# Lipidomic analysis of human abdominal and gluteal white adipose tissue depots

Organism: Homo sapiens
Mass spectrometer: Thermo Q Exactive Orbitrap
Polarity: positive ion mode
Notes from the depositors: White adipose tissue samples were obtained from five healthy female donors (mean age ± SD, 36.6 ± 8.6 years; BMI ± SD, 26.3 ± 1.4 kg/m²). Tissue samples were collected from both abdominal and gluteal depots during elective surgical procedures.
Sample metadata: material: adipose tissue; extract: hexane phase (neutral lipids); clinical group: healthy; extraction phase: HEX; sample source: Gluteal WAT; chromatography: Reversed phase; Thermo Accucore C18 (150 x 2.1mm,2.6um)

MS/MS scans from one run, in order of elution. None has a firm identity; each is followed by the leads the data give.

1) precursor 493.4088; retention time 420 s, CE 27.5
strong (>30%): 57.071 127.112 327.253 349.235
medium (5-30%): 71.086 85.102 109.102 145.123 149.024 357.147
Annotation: Tentative composition C30H54NO4+. Likely class: Benzene and substituted derivatives. The selected precursor is its M+1 isotope peak. (p = 0.71) The spectrum may be mixed.

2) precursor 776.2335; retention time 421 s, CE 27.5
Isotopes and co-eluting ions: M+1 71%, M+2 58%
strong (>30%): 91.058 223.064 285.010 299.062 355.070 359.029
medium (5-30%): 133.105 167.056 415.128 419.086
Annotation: Likely siloxane background ion. (p = 0.95)

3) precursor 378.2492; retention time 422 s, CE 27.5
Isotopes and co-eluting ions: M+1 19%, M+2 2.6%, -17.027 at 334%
strong (>30%): 129.019 [C5H5O4+] 185.081 [C9H13O4+]
medium (5-30%): 96.964 157.013 [C6H5O5+] 164.921 245.139 [C12H21O5+ (piece *C(O)(CC(=O)OCCCC)C(=O)OCCCC)] 259.155 [C13H23O5+]
Annotation: [M+NH4]+ of C18H32O7, probably Tributyl citrate, CCCCOC(=O)CC(O)(CC(=O)OCCCC)C(=O)OCCCC. Likely class: Carboxylic acids and derivatives. (p = 0.73).
Candidates for C18H32O7 [M+NH4]+, with the chance of each: Tributyl citrate, CCCCOC(=O)CC(O)(CC(=O)OCCCC)C(=O)OCCCC: 73%; tris(2-methylpropyl) 2-hydroxypropane-1,2,3-tricarboxylate, CC(C)COC(=O)CC(O)(CC(=O)OCC(C)C)C(=O)OCC(C)C: 5%; dibutyl 2-(1-butylperoxyethenyl)-2-hydroxybutanedioate, C=C(OOCCCC)C(O)(CC(=O)OCCCC)C(=O)OCCCC: 3%; none of these: 19%

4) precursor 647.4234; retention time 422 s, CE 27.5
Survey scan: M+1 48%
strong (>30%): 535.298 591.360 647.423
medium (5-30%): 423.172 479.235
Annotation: Candidate ion formulas, none certain: C30H63O14+ (85% of fragment height). The first would be C30H62O14 as [M+H]+. Assuming C30H63O14+: fragment formulas: 591.360 C26H55O14+, 535.298 C22H47O14+, 479.235 C18H39O14+, 423.172 C14H31O14+.

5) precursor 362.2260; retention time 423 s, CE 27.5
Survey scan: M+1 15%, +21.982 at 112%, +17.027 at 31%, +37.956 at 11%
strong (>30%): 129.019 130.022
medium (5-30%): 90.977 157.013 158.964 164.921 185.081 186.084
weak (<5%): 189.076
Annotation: [M+H]+ of C18H32O7, probably Tributyl citrate, CCCCOC(=O)CC(O)(CC(=O)OCCCC)C(=O)OCCCC. Likely class: Carboxylic acids and derivatives. The selected precursor is its M+1 isotope peak. (p = 0.77)

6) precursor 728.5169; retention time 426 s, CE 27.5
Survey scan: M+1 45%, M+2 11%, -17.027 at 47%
strong (>30%): 89.060 [C4H9O2+] 133.086 [C6H13O3+] 135.117
medium (5-30%): 83.086 [C6H11+] 107.086 [C8H11+] 121.101 149.118 149.133 177.112 [C8H17O4+] 191.180 [C14H23+]
Annotation: Tentative composition C36H74NO13+. The call may need more than this one scan. (p = 0.81).
Candidates for C36H70O13 [M+NH4]+, with the chance of each: CCCCCCCCCC(=O)OCCOCCOCCOCCOCCOCCOCCOCCOCCOCCOC(=O)CCCCC: 12%; CCCCC(CC)C(=O)OCCOCCOCCOCCOCCOCCOCCOCCOCCOCCOC(=O)C(CC)CCCC: 8%; CCCCCCCC(=O)OCCOCCOCCOCCOCCOCCOCCOCCOCCOCCOC(=O)C(CC)CCCC: 4%; none of these: 76%

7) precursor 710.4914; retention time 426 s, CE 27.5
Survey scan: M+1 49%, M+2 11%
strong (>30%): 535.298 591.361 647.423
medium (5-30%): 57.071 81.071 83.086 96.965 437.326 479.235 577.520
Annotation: Low-mass fragments fit 83.086 C6H11+, 81.071 C6H9+, 57.071 C4H9+.

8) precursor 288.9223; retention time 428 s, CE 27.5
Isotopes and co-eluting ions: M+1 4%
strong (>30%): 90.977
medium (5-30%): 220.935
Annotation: Likely inorganic or metal-containing ion. (p = 0.80)

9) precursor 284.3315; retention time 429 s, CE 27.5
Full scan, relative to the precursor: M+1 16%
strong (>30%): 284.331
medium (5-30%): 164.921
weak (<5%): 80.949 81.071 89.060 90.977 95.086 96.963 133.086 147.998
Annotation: Tentative composition C19H42N+. The call may need more than this one scan.

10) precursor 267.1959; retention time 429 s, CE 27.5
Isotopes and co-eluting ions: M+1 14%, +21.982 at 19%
strong (>30%): 98.985 249.185 [C16H25O2+]
medium (5-30%): 95.086 [C7H11+] 109.102 [C8H13+] 133.101 [C10H13+] 147.117 [C11H15+] 159.042 189.164 [C14H21+] 203.179 [C15H23+] 231.174 [C16H23O+]
Annotation: Ion formula C16H27O3+; adduct and structure open. (p = 0.96)

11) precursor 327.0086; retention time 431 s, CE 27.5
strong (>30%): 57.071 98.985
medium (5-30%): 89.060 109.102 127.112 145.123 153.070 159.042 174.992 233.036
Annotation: Tentative composition C9H19Cl3O4P+. The spectrum may be mixed.

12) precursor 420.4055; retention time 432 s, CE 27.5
strong (>30%): 57.071 [C4H9+] 71.086 [C5H11+] 80.949 89.060 90.977 133.086 135.117 151.097 [C6H15O4+] 195.123 216.923
Annotation: Tentatively 2-[2-(2-octadecoxyethoxy)ethoxy]ethanol, CCCCCCCCCCCCCCCCCCOCCOCCOCCO or a related isomer (C24H50O4, [M+NH4]+). (p = 0.54) The spectrum may be mixed.
Candidates for C24H50O4 [M+NH4]+, with the chance of each: 2-[2-(2-octadecoxyethoxy)ethoxy]ethanol, CCCCCCCCCCCCCCCCCCOCCOCCOCCO: 54%; none of these: 46%

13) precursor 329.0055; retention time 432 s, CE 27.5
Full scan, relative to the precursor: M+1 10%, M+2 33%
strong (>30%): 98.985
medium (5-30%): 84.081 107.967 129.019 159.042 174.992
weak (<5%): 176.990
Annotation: Tentative composition C9H19Cl3O4P+. The selected precursor is its M+2 isotope peak.

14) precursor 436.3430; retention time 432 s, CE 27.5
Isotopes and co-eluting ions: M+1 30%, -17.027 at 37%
strong (>30%): 71.086 [C5H11+] 149.024 [C8H5O3+]
medium (5-30%): 57.071 [C4H9+] 96.922 96.964 164.921 167.034 [C8H7O4+] 191.071 [C11H11O3+] 209.081 [C11H13O4+] 232.908
Annotation: Tentatively Diisononyl phthalate, CC(C)CCCCCCOC(=O)c1ccccc1C(=O)OCCCCCCC(C)C or a related isomer (C26H42O4, [M+NH4]+). Likely class: Benzene and substituted derivatives. (p = 0.67).
Candidates for C26H42O4 [M+NH4]+, with the chance of each: Diisononyl phthalate, CC(C)CCCCCCOC(=O)c1ccccc1C(=O)OCCCCCCC(C)C: 27%; 3-O-pentadecyl 1-O-propyl benzene-1,3-dicarboxylate, CCCCCCCCCCCCCCCOC(=O)c1cccc(C(=O)OCCC)c1: 3%; Dinonyl phthalate, CCCCCCCCCOC(=O)c1ccccc1C(=O)OCCCCCCCCC: 3%; Octyl decyl phthalate, CCCCCCCCCCOC(=O)c1ccccc1C(=O)OCCCCCCCC: 3%; none of these: 64%

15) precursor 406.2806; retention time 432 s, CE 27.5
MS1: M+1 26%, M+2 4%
strong (>30%): 129.019 [C5H5O4+] 185.081 [C9H13O4+]
medium (5-30%): 80.949 82.946 96.963 135.003 164.921 212.119 245.139 [C12H21O5+] 259.154 [C13H23O5+]
Annotation: C20H40NO7+; most likely C20H36O7 as [M+NH4]+. No structure assigned. A better scan would help confirm this. (p = 0.89).
Candidates for C20H36O7 [M+NH4]+, with the chance of each: CCCCCCOC(=O)C(O)(CC(=O)OCCCC)CC(=O)OCCCC: 16%; CCCCCCOC(=O)CC(O)(CC(=O)OCCCC)C(=O)OCCCC (in silico): 9%; none of these: 75%

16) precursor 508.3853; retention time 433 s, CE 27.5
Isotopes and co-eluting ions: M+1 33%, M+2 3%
strong (>30%): 89.060 [C4H9O2+] 133.086 [C6H13O3+] 135.117
medium (5-30%): 83.086 [C6H11+] 107.086 [C8H11+] 121.102 191.180 [C14H23+] 195.123 [C8H19O5+] 239.149 [C10H23O6+] 283.175 [C12H27O7+]
Annotation: C26H54NO8+; most likely C26H50O8 as [M+NH4]+. No structure assigned. (p = 0.78)

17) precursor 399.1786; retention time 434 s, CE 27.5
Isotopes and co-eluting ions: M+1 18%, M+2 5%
strong (>30%): 57.071 [C4H9+] 71.086 [C5H11+] 83.086 [C6H11+] 96.965 101.097 [C6H13O+] 164.921 199.073 [C8H16KO3+] 296.295
medium (5-30%): 80.948 129.055 [C6H9O3+]
Annotation: Ion formula C18H32KO7+; adduct and structure open. Likely class: Carboxylic acids and derivatives. This ion alone may not settle the call. (p = 0.97)

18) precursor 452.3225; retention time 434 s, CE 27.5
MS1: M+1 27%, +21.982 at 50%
strong (>30%): 89.060 [C4H9O2+] 133.086 [C6H13O3+] 145.123 [C8H17O2+ (piece *CCOCCOCCCC)] 155.070 [C8H11O3+] 163.133 [C8H19O3+ (piece *OCCOCCOCCCC)]
medium (5-30%): 57.071 [C4H9+ (piece *CCCC)] 149.117 217.107 [C10H17O5+] 239.149 317.196
Annotation: [M+NH4]+ of C22H42O8, probably Bis[2-(2-butoxyethoxy)ethyl] hexandioate, CCCCOCCOCCOC(=O)CCCCC(=O)OCCOCCOCCCC. (p = 0.72).
Candidates for C22H42O8 [M+NH4]+, with the chance of each: Bis[2-(2-butoxyethoxy)ethyl] hexandioate, CCCCOCCOCCOC(=O)CCCCC(=O)OCCOCCOCCCC: 72%; none of these: 28%

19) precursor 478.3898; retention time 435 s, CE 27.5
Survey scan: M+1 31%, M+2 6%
strong (>30%): 57.071 [C4H9+] 71.086 [C5H11+] 85.102 [C6H13+] 149.024 [C8H5O3+]
medium (5-30%): 65.942 80.949 90.977 99.117 [C7H15+] 209.081 [C11H13O4+] 216.923
Annotation: C29H52NO4+; most likely C29H48O4 as [M+NH4]+. No structure assigned. Likely class: Benzene and substituted derivatives. (p = 0.89).
Candidates for C29H48O4 [M+NH4]+, with the chance of each: 1-O-decyl 2-O-undecyl benzene-1,2-dicarboxylate, CCCCCCCCCCCOC(=O)c1ccccc1C(=O)OCCCCCCCCCC: 16%; CC(C)CCCCCCCCOC(=O)c1ccccc1C(=O)OCCCCCCCC(C)C: 4%; none of these: 80%

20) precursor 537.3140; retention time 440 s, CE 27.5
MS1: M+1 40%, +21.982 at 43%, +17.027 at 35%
strong (>30%): 71.086 [C5H11+] 327.078 [C18H16O4P+] 397.157 [C23H26O4P+] 467.235 [C28H36O4P+] 537.314 [C33H46O4P+ precursor]
medium (5-30%): 51.915 457.214 527.293
Annotation: C33H46O4P+; most likely C33H45O4P as [M+H]+. No structure assigned. Likely class: Organic phosphoric acids and derivatives. (p = 0.79).
Candidates for C33H45O4P [M+H]+, with the chance of each: tris[4-(2-methylbutan-2-yl)phenyl] phosphate, CCC(C)(C)c1ccc(OP(=O)(Oc2ccc(C(C)(C)CC)cc2)Oc2ccc(C(C)(C)CC)cc2)cc1: 49%; tris[2-(2-methylbutan-2-yl)phenyl] phosphate, CCC(C)(C)c1ccccc1OP(=O)(Oc1ccccc1C(C)(C)CC)Oc1ccccc1C(C)(C)CC: 5%; none of these: 46%

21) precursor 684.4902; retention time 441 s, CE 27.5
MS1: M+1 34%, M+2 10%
strong (>30%): 89.060 [C4H9O2+] 133.086 [C6H13O3+] 135.117
medium (5-30%): 69.071 [C5H9+] 83.086 [C6H11+] 107.086 [C8H11+] 109.102 [C8H13+] 121.101 177.112 [C8H17O4+] 191.180 [C14H23+]
Annotation: C34H70NO12+; most likely C34H66O12 as [M+NH4]+. No structure assigned. (p = 0.70).
Candidates for C34H66O12 [M+NH4]+, with the chance of each: CC(C)CC(C)(C#CC(C)(CC(C)C)OCCOCCOCCOCCOCCO)OCCOCCOCCOCCOCCO: 35%; none of these: 65%

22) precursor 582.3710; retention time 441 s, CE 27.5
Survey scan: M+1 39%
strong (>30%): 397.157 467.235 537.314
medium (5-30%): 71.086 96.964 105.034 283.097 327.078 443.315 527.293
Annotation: Losses from the precursor: C2H7N to 537.314. Low-mass fragments fit 71.086 C5H11+.

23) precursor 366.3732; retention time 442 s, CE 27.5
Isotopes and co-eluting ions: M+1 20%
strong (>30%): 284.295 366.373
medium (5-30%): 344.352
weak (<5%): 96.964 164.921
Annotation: Candidate ion formulas, none certain: C24H48NO+ (37% of fragment height). The first would be C24H47NO as [M+H]+.

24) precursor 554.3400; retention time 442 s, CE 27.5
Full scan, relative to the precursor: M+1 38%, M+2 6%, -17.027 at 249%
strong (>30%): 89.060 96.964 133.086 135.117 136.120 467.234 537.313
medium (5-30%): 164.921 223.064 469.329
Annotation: Tentative composition C33H49NO4P+. This ion alone may not settle the call.

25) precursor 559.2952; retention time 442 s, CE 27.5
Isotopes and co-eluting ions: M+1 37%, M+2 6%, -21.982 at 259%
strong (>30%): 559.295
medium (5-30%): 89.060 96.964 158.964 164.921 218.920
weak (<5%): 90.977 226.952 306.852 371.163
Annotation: Tentative composition C33H45NaO4P+. This ion alone may not settle the call.

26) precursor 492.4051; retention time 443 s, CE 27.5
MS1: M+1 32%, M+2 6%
strong (>30%): 57.071 [C4H9+] 71.086 [C5H11+] 85.102 [C6H13+] 149.024 [C8H5O3+]
medium (5-30%): 99.117 [C7H15+] 167.034 [C8H7O4+] 191.070 [C11H11O3+] 209.081 [C11H13O4+]
weak (<5%): 89.060 141.164 [C10H21+]
Annotation: C30H54NO4+; most likely C30H50O4 as [M+NH4]+. No structure assigned. Likely class: Benzene and substituted derivatives. (p = 0.72)

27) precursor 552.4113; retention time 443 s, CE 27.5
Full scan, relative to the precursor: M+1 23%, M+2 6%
strong (>30%): 89.060 [C4H9O2+] 133.086 [C6H13O3+] 135.117
medium (5-30%): 83.086 [C6H11+] 107.086 [C8H11+] 121.102 177.112 [C8H17O4+] 191.180 [C14H23+] 195.123 [C8H19O5+] 239.149 [C10H23O6+]
Annotation: Tentative composition C28H58NO9+. (p = 0.64)

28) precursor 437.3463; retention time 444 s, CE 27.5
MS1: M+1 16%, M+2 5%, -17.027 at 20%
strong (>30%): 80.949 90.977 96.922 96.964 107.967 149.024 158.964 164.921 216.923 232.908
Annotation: Ion formula C26H46NO4+; adduct and structure open. The selected precursor is its M+1 isotope peak.

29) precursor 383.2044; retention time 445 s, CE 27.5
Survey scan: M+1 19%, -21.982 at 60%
strong (>30%): 383.204 [C18H32NaO7+ precursor]
medium (5-30%): 267.120 [C12H20NaO5+] 327.142 [C14H24NaO7+]
weak (<5%): 164.921 207.063 [C9H12NaO4+] 253.069 [C10H14NaO6+] 271.079 [C10H16NaO7+] 281.136 [C13H22NaO5+]
Annotation: [M+Na]+ of C18H32O7, probably Tributyl citrate, CCCCOC(=O)CC(O)(CC(=O)OCCCC)C(=O)OCCCC. Likely class: Carboxylic acids and derivatives. (p = 0.89).
Candidates for C18H32O7 [M+Na]+, with the chance of each: Tributyl citrate, CCCCOC(=O)CC(O)(CC(=O)OCCCC)C(=O)OCCCC: 89%; tris(2-methylpropyl) 2-hydroxypropane-1,2,3-tricarboxylate, CC(C)COC(=O)CC(O)(CC(=O)OCC(C)C)C(=O)OCC(C)C: 6%; none of these: 5%

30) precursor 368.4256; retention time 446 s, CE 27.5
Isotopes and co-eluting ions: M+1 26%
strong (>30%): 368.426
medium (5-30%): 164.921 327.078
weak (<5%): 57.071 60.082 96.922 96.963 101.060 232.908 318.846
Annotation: Tentative composition C25H54N+.
